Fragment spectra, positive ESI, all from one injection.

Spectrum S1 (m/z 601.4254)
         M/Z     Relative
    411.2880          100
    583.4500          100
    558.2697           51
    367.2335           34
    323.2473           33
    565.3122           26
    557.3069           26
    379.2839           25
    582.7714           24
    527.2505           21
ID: Tentative composition C40H57O4+. Some main peaks are unassigned, so the spectrum may be mixed. RT = 94.0 min Collision energy 35.

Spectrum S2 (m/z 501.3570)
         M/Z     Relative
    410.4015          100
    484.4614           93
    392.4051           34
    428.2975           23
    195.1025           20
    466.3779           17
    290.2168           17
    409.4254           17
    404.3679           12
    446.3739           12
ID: Tentative composition C31H49O5+. Some main peaks are unassigned, so the spectrum may be mixed. RT = 95.0 min Collision energy 35.

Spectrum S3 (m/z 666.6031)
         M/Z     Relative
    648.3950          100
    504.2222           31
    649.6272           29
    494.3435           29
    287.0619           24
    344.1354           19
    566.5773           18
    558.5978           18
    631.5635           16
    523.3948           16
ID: Tentative composition C41H80NO5+. Some main peaks are unassigned, so the spectrum may be mixed. RT = 93.7 min Collision energy 35.

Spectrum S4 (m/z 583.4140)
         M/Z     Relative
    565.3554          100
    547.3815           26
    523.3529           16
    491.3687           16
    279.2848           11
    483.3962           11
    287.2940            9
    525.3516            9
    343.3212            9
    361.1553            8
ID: Tentative composition C40H55O3+. Another ion of the same compound would help confirm this. Some main peaks are unassigned, so the spectrum may be mixed. RT = 94.0 min Collision energy 35.

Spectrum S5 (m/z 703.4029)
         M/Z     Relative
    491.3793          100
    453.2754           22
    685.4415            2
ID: Formula candidates: C33H60N4O10P+ 0.16. RT = 94.6 min Collision energy 35.

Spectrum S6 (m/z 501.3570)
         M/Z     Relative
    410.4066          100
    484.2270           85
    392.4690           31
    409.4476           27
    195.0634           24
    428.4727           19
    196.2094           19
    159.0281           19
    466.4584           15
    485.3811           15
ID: Tentative composition C31H49O5+. Some main peaks are unassigned, so the spectrum may be mixed. RT = 95.5 min Collision energy 35.

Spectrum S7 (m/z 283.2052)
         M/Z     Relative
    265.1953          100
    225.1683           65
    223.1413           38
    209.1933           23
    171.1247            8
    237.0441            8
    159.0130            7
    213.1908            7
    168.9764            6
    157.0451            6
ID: Tentative composition C20H27O+. Some main peaks are unassigned, so the spectrum may be mixed. RT = 93.2 min Collision energy 35.

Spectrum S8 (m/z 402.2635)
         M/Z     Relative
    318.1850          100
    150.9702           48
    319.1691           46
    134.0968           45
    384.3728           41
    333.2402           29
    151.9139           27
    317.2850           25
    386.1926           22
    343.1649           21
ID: Tentative composition C24H36NO4+. Some main peaks are unassigned, so the spectrum may be mixed. RT = 96.0 min Collision energy 35.

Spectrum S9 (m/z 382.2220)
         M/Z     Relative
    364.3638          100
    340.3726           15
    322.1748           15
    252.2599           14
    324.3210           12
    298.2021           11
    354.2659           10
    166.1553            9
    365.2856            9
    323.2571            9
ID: Tentative composition C20H32NO6+. This scan alone may not settle the call. Some main peaks are unassigned, so the spectrum may be mixed. RT = 96.4 min Collision energy 35.

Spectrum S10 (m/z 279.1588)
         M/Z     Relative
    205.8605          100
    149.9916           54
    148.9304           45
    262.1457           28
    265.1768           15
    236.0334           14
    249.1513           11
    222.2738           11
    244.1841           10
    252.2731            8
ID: Tentative composition C16H23O4+. Some main peaks are unassigned, so the spectrum may be mixed. RT = 94.6 min Collision energy 35.

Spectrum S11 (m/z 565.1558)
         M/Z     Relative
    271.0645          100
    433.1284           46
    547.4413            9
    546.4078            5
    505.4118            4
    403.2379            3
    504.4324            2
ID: Formula candidates: C18H35N2O14P2+ 0.28. RT = 93.4 min Collision energy 35.

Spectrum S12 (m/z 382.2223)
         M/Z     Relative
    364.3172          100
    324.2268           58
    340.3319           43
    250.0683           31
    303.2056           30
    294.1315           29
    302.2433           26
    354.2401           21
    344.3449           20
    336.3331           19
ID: Tentative composition C20H32NO6+. This scan alone may not settle the call. Some main peaks are unassigned, so the spectrum may be mixed. RT = 96.4 min Collision energy 35.

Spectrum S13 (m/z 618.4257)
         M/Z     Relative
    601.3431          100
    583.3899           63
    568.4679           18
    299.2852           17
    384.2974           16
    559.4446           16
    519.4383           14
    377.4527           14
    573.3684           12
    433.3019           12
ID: Mass differences fit H2O + NH3 to 583.3899, C2H7N to 573.3684. RT = 96.1 min Collision energy 35.

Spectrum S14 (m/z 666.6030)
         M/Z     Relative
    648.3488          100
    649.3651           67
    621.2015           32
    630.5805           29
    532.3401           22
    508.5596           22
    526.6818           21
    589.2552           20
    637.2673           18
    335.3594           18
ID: Tentative composition C41H80NO5+. Some main peaks are unassigned, so the spectrum may be mixed. RT = 93.2 min Collision energy 35.

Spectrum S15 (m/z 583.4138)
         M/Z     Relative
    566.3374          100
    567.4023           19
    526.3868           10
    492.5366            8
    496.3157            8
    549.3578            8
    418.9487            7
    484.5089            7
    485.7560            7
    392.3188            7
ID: Tentative composition C40H55O3+. Another ion of the same compound would help confirm this. Some main peaks are unassigned, so the spectrum may be mixed. RT = 94.1 min Collision energy 35.

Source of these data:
Listed for the study as a whole: Petroselinum crispum, blank sample
Instrument: LTQ-FT (Thermo Fisher Scientific)
This injection: treatment: greenhouse grown; tissue: shoot; cultivar: Paramount; organism: Petroselinum crispum
Title: LC-MS analysis of parsley
